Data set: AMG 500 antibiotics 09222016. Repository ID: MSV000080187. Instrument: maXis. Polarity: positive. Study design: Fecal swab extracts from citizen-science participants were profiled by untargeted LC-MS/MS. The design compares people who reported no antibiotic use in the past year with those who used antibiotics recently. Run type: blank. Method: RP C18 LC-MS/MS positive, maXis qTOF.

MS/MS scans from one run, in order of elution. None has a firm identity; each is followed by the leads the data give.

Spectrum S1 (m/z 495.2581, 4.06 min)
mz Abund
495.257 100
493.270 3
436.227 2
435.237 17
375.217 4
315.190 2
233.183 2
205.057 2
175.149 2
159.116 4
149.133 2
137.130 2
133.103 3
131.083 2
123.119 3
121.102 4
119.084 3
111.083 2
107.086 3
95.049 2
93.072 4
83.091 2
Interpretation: Tentative composition C24H40NaO9+. A better scan would help confirm this. Confidence 0.73.
Peak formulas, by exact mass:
m/z 495.257 C24H40NaO9+ (precursor)
m/z 375.217 C22H31O5+ (loss of C2H9NaO4)
m/z 175.149 C13H19+
m/z 149.133 C11H17+
m/z 121.102 C9H13+
m/z 119.084 C9H11+
m/z 107.086 C8H11+
m/z 95.049 C6H7O+

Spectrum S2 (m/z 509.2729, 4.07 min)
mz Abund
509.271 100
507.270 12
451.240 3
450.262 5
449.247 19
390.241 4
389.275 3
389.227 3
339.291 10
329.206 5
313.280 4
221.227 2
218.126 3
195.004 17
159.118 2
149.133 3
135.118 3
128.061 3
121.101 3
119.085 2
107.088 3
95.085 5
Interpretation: By mass alone: 149.133 C11H17+, 121.101 C9H13+, 119.085 C9H11+, 95.085 C7H11+.

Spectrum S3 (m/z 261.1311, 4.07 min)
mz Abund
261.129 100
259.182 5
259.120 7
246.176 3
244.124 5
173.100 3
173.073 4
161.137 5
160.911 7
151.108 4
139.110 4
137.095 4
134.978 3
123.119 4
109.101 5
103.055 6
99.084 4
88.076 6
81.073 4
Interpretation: Tentative composition C10H22NaO6+. A better scan would help confirm this.

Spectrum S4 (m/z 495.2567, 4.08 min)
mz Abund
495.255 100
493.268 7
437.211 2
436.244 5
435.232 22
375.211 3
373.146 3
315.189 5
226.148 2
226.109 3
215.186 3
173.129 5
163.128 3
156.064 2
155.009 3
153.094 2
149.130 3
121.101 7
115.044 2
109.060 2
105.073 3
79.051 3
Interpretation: Tentative composition C24H40NaO9+. A better scan would help confirm this.

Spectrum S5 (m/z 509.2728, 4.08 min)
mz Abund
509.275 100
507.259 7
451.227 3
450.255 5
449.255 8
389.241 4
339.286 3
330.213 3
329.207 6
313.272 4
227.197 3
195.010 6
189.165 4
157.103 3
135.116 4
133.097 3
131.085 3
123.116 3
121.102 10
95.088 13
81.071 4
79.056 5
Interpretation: Mass differences fit C6H12O6 to 329.207. By mass alone: 135.116 C10H15+, 131.085 C10H11+, 123.116 C9H15+, 121.102 C9H13+.

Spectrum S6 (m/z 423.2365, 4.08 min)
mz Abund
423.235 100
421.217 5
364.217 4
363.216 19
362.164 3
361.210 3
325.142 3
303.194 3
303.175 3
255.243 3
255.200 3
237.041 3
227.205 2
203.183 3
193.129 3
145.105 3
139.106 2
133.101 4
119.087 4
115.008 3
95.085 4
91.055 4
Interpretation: Mass differences fit C2H4O2 to 363.216. By mass alone: 133.101 C10H13+, 95.085 C7H11+, 91.055 C7H7+.

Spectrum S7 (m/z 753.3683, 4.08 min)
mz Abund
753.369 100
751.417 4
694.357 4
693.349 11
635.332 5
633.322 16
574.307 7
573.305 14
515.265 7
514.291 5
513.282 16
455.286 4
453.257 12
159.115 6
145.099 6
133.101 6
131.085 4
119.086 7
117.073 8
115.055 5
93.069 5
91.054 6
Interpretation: Mass differences fit C2H4O2 to 693.349, C6H12O6 to 573.305. By mass alone: 133.101 C10H13+, 131.085 C10H11+, 119.086 C9H11+, 115.055 C9H7+, 91.054 C7H7+.

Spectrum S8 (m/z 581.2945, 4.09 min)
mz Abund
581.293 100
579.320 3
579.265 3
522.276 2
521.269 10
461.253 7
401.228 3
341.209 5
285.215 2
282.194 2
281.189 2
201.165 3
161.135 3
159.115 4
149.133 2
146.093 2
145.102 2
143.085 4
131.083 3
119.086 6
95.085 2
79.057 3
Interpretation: Tentative composition C28H46NaO11+. A better scan would help confirm this. Confidence 0.80.
Peak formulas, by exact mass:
m/z 581.293 C28H46NaO11+ (precursor)
m/z 521.269 C26H42NaO9+ (loss of C2H4O2)
m/z 401.228 C22H34NaO5+ (loss of C6H12O6)
m/z 341.209 C20H30NaO3+
m/z 282.194 C18H27NaO+•
m/z 149.133 C11H17+
m/z 145.102 C11H13+
m/z 143.085 C11H11+
m/z 119.086 C9H11+
m/z 95.085 C7H11+

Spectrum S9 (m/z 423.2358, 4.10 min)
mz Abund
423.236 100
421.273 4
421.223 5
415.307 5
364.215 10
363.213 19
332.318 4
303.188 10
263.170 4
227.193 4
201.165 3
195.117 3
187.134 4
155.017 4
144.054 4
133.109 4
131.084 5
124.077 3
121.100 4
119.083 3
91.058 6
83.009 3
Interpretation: Tentative composition C21H36NaO7+.

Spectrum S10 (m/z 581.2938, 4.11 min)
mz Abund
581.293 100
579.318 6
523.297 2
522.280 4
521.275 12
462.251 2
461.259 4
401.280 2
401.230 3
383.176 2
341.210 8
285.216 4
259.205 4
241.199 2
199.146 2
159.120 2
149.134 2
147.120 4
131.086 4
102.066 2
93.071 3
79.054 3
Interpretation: Tentative composition C28H46NaO11+. Confidence 0.81.
Peak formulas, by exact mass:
m/z 581.293 C28H46NaO11+ (precursor)
m/z 401.230 C22H34NaO5+ (loss of C6H12O6)
m/z 341.210 C20H30NaO3+
m/z 131.086 C10H11+
m/z 93.071 C7H9+
m/z 79.054 C6H7+

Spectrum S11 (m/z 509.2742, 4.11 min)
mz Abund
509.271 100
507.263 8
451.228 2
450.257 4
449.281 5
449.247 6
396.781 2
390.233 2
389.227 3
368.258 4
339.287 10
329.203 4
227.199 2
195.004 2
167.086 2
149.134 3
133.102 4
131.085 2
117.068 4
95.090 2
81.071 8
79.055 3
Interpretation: By mass alone: 133.102 C10H13+, 79.055 C6H7+.

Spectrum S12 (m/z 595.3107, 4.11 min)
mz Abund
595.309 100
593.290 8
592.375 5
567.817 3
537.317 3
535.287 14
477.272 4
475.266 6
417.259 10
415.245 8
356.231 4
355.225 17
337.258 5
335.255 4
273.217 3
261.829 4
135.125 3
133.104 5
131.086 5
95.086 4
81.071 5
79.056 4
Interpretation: Mass differences fit C2H4O2 to 535.287, C6H12O6 to 415.245. By mass alone: 131.086 C10H11+, 95.086 C7H11+.

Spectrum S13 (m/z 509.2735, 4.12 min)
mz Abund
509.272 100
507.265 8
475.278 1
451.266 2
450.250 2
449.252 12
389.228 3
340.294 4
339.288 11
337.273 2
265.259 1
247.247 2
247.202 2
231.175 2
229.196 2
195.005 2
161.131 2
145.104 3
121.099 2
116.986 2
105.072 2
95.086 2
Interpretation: Mass differences fit C2H4O2 to 449.252. By mass alone: 95.086 C7H11+.

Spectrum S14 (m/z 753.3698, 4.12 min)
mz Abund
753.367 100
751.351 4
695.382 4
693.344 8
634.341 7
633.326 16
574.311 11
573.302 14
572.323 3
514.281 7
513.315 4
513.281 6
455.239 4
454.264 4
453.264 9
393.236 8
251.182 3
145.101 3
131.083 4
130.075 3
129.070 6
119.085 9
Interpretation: Mass differences fit C6H12O6 to 573.302. By mass alone: 145.101 C11H13+, 129.070 C10H9+, 119.085 C9H11+.

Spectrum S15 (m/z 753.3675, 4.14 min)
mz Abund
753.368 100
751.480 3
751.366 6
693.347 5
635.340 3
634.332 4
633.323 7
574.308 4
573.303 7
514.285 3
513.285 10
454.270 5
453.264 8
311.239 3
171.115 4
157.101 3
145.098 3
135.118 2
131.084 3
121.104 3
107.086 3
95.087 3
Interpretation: Mass differences fit C2H4O2 to 693.347, C6H12O6 to 573.303. By mass alone: 157.101 C12H13+, 135.118 C10H15+, 107.086 C8H11+.

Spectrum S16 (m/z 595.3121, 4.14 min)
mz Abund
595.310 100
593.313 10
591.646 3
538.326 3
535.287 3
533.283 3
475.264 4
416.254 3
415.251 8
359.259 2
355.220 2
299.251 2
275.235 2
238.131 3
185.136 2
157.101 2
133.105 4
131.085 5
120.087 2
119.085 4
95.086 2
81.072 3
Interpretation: Tentative composition C31H47O11+.

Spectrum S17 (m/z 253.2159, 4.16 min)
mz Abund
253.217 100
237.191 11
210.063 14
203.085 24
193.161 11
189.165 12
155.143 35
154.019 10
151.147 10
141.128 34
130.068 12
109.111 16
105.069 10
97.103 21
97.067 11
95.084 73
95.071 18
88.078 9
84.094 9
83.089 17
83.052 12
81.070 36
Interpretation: Ion C16H29O2+, likely [M+H]+ of C16H28O2; structure open.

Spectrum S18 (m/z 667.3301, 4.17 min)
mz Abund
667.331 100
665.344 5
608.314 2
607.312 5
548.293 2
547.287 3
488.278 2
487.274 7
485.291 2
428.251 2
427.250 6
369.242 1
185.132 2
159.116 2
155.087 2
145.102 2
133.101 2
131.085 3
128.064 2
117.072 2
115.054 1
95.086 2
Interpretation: Tentative composition C32H52NaO13+. Confidence 0.54.
Peak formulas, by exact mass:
m/z 667.331 C32H52NaO13+ (precursor)
m/z 548.293 C28H45NaO9+•
m/z 487.274 C21H43O12+ (loss of C11H9NaO)
m/z 485.291 C29H41O6+ (loss of C3H11NaO7)
m/z 369.242 C24H33O3+
m/z 185.132 C14H17+
m/z 159.116 C12H15+
m/z 145.102 C11H13+
m/z 133.101 C10H13+
m/z 131.085 C10H11+
m/z 115.054 C9H7+
m/z 95.086 C7H11+

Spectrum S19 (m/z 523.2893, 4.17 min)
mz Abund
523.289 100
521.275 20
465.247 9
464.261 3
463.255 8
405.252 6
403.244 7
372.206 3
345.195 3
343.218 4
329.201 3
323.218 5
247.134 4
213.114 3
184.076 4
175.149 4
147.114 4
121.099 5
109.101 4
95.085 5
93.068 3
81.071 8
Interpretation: Tentative composition C26H44NaO9+. A better scan would help confirm this.

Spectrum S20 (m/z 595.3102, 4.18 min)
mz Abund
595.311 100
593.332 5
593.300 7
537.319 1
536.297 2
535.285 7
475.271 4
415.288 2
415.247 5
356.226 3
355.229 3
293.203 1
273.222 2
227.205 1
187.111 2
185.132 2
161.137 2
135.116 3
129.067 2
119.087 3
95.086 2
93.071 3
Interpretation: Mass differences fit C6H12O6 to 415.247. By mass alone: 135.116 C10H15+, 95.086 C7H11+.

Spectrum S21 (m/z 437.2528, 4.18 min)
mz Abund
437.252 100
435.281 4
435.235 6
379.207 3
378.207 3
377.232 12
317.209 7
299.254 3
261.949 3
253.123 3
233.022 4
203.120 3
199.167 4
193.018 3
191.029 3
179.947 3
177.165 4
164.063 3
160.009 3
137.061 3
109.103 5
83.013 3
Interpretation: Tentative composition C22H38NaO7+. A better scan would help confirm this.

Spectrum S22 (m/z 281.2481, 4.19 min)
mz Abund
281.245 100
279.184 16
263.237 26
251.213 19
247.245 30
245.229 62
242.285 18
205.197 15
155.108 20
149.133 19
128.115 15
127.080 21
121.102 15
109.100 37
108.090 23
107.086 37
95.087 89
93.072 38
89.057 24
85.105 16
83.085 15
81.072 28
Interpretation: Ion formula C18H33O2+; adduct and structure open. Much of the strong signal is not assigned to this ion.
